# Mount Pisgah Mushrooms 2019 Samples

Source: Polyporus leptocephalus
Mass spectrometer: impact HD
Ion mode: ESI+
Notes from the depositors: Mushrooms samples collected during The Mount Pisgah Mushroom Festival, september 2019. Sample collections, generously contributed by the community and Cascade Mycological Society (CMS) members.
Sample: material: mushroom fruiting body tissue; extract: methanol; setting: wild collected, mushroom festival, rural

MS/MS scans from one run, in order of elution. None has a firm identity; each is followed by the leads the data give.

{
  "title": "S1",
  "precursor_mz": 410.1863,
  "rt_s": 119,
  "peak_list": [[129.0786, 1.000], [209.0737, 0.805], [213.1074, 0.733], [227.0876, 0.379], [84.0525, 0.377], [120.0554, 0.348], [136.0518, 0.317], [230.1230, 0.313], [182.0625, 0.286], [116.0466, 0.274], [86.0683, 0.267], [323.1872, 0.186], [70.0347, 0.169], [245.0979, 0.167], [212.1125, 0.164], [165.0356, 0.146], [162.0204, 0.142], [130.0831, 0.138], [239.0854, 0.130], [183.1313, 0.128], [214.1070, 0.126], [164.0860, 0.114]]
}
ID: Precursor loses C6H12O6 to 230.1230. Small ions: 120.0554 C6H6N3+. No confident formula. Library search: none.

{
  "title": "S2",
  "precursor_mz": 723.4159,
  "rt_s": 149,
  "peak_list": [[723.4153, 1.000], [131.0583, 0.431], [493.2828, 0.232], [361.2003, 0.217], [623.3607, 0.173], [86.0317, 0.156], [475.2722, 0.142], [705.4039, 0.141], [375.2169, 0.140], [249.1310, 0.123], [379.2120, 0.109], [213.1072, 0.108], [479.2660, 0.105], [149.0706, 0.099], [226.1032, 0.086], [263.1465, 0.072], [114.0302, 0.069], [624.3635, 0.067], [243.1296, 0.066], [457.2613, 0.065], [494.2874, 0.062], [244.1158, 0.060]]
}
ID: Precursor loses H2O to 705.4039. No confident formula. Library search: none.

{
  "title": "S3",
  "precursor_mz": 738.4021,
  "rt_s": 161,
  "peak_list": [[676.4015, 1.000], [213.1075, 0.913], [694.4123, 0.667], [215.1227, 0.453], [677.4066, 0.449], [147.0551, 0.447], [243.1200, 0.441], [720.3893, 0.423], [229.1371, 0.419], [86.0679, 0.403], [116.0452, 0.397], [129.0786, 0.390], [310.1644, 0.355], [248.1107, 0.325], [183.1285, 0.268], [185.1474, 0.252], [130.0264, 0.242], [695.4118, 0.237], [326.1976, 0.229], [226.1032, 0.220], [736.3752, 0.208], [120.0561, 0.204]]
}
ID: Precursor loses H2O to 720.3893, CO2 to 694.4123. No confident formula. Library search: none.

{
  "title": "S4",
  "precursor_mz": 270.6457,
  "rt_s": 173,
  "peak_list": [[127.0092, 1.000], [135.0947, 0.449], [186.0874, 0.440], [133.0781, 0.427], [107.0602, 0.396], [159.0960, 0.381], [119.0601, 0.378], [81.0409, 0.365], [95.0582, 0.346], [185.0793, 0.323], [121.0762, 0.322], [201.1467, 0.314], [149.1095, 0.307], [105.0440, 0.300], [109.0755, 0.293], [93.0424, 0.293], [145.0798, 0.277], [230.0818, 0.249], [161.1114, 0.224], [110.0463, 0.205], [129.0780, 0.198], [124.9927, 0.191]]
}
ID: No confident formula. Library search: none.

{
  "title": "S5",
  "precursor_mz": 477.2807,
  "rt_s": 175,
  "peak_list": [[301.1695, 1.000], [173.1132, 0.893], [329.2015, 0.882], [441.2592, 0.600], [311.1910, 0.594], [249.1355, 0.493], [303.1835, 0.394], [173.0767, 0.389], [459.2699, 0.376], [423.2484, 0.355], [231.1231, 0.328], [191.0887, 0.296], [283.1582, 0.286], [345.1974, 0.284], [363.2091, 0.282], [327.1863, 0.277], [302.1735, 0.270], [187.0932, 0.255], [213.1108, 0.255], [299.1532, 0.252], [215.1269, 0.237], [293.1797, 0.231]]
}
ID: Precursor loses H2O to 459.2699, 2 H2O to 441.2592, 3 H2O to 423.2484. No confident formula. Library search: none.

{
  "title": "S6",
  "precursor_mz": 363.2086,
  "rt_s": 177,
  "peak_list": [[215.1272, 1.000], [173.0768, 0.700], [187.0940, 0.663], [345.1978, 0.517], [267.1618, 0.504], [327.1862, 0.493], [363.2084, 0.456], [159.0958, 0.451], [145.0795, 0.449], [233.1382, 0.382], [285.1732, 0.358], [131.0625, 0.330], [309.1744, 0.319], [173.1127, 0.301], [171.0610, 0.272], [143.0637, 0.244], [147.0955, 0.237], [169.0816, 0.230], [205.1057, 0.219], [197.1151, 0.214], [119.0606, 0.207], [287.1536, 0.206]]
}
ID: Precursor loses H2O to 345.1978, 2 H2O to 327.1862. Small ions: 119.0606 C7H7N2+. No confident formula. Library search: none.

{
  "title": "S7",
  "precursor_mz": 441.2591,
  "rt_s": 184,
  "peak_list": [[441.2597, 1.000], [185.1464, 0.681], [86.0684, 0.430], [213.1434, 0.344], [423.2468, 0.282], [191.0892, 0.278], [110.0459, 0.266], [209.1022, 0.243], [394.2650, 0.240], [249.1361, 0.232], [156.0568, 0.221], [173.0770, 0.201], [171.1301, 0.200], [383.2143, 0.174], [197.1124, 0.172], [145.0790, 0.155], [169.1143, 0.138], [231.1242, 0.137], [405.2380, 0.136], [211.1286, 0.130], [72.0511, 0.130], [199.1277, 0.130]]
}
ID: Precursor loses H2O to 423.2468, 2 H2O to 405.2380. No confident formula. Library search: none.

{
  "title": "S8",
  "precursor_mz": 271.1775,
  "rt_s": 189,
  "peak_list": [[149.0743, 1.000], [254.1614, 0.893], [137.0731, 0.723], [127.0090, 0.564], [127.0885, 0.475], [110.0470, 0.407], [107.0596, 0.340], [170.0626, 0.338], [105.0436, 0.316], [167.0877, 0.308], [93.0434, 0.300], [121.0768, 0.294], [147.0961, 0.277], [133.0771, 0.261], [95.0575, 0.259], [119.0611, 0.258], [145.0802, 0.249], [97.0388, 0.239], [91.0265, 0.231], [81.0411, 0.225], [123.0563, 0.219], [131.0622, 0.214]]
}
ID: Small ions: 107.0596 C6H7N2+, 97.0388 C4H5N2O+. No confident formula. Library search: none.

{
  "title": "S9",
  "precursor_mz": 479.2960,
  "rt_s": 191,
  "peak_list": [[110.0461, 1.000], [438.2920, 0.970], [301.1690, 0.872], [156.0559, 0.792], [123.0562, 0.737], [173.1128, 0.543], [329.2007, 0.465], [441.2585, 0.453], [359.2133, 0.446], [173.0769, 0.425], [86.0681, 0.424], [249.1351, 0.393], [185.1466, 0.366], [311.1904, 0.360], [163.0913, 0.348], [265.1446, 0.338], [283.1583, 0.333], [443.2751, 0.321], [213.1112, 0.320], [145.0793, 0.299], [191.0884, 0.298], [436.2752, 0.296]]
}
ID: Precursor loses 2 H2O to 443.2751. No confident formula. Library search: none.

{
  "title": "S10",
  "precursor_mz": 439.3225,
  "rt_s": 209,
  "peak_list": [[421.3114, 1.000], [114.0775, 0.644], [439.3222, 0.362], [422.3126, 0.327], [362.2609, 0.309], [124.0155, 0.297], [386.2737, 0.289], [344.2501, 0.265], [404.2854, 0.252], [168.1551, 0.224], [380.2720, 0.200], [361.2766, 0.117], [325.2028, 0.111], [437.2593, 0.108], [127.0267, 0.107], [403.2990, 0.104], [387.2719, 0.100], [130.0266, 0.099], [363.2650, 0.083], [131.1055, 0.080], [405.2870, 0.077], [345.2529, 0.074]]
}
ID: Precursor loses H2O to 421.3114, H2O + NH3 to 404.2854, 2 H2O to 403.2990. No confident formula. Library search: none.

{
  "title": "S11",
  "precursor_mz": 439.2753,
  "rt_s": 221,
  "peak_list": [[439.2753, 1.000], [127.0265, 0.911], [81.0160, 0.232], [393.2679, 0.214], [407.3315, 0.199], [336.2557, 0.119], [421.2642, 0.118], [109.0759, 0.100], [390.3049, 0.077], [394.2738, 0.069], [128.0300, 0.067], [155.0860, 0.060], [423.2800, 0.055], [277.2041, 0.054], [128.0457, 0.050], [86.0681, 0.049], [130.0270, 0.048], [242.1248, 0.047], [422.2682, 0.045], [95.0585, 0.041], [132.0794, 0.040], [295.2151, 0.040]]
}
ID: Precursor loses H2O to 421.2642, CH2O2 to 393.2679. Small ions: 155.0860 C12H11+, 109.0759 C6H9N2+. No confident formula. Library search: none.

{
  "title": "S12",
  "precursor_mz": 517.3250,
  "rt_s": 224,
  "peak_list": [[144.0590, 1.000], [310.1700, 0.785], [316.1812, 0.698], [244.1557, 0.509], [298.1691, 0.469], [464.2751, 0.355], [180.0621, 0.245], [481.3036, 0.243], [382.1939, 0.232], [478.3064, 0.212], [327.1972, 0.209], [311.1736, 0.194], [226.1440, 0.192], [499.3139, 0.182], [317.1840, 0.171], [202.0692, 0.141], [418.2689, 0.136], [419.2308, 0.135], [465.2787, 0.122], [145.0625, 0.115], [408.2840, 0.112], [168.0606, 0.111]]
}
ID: Precursor loses H2O to 499.3139, 2 H2O to 481.3036. No confident formula. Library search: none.

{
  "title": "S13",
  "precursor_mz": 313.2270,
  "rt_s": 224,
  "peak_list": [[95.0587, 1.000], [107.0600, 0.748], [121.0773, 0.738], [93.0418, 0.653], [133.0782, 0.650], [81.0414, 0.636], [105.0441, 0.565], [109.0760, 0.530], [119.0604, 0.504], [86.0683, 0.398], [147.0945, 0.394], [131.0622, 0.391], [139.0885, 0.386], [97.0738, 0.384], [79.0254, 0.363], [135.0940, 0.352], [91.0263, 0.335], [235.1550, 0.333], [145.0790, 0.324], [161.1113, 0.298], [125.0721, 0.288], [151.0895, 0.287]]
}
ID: Small ions: 119.0604 C7H7N2+, 109.0760 C6H9N2+, 107.0600 C6H7N2+, 105.0441 C6H5N2+. No confident formula. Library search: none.

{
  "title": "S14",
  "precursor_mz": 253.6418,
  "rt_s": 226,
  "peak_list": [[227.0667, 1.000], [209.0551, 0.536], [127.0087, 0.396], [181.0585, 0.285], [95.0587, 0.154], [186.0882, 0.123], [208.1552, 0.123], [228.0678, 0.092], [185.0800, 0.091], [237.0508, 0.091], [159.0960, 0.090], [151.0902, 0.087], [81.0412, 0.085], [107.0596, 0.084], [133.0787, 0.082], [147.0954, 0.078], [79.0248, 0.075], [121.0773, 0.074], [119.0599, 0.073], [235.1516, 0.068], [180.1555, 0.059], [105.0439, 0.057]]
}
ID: No confident formula. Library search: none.

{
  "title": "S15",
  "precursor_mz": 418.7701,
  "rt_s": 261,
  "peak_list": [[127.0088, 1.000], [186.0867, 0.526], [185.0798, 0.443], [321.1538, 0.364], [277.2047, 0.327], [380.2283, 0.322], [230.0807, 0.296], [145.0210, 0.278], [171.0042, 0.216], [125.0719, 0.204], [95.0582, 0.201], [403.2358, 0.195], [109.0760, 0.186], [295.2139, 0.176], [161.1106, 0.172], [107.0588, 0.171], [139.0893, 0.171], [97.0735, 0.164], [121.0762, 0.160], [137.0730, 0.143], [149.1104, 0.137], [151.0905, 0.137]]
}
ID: Small ions: 121.0762 C7H9N2+, 109.0760 C6H9N2+. No confident formula. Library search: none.

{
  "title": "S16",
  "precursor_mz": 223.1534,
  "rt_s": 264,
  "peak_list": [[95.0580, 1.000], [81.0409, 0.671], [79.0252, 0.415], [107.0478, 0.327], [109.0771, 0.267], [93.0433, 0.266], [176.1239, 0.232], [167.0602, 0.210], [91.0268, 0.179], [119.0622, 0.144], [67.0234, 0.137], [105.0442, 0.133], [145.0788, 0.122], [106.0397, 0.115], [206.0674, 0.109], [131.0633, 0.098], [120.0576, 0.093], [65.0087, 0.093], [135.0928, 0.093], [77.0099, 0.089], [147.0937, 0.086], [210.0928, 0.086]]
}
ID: Small ions: 106.0397 C5H4N3+, 105.0442 C6H5N2+. No confident formula. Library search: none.

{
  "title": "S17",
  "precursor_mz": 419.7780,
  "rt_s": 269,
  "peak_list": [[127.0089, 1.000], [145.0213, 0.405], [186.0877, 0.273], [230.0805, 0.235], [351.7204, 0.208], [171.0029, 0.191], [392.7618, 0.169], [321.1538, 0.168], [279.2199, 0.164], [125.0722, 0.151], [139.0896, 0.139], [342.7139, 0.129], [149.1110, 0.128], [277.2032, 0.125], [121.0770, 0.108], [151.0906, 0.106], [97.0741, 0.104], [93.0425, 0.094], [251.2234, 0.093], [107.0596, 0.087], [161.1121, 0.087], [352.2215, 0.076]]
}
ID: Small ions: 107.0596 C6H7N2+. No confident formula. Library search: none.

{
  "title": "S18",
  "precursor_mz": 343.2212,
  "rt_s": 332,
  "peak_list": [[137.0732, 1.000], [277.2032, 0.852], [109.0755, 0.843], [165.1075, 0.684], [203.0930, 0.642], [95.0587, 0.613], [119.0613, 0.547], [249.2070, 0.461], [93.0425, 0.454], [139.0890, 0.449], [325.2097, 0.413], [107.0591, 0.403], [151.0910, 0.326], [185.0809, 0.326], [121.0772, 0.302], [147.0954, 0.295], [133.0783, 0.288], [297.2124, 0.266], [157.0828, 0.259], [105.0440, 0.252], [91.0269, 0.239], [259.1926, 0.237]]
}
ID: Precursor loses H2O to 325.2097. Small ions: 109.0755 C6H9N2+, 105.0440 C6H5N2+. No confident formula. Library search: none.

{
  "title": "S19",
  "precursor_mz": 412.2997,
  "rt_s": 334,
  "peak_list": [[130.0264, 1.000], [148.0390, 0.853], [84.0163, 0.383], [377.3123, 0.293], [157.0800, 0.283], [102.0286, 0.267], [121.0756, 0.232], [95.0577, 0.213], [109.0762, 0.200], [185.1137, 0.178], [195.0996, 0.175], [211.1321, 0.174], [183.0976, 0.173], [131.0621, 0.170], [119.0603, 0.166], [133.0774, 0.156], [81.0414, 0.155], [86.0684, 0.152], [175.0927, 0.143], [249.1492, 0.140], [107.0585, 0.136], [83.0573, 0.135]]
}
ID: Small ions: 121.0756 C7H9N2+, 119.0603 C7H7N2+, 109.0762 C6H9N2+. No confident formula. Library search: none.

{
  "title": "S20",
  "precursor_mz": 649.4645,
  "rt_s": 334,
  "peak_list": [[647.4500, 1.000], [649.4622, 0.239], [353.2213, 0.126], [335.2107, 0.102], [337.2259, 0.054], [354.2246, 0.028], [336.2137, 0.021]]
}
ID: Formula candidates: C33H65N2O10+ (score 0.09, explains 100%). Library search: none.

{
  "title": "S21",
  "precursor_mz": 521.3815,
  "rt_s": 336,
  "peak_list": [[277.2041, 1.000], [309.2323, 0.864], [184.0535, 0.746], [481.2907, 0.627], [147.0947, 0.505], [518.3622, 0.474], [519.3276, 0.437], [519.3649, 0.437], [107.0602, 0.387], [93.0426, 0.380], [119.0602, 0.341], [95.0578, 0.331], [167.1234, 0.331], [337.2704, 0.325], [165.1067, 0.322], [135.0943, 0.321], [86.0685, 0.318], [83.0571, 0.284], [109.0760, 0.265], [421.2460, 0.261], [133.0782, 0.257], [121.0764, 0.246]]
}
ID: Small ions: 121.0764 C7H9N2+, 119.0602 C7H7N2+, 109.0760 C6H9N2+, 107.0602 C6H7N2+. No confident formula. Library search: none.

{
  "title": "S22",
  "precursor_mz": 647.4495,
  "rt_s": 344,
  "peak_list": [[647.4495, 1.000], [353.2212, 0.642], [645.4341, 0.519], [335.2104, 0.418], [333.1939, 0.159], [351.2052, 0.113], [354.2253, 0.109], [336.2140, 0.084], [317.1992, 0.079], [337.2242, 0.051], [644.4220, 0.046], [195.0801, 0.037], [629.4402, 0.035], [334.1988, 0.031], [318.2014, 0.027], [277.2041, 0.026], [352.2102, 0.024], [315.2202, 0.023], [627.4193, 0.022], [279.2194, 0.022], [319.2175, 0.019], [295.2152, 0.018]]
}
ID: Formula candidates: C33H63N2O10+ (score 0.19, explains 97%). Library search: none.
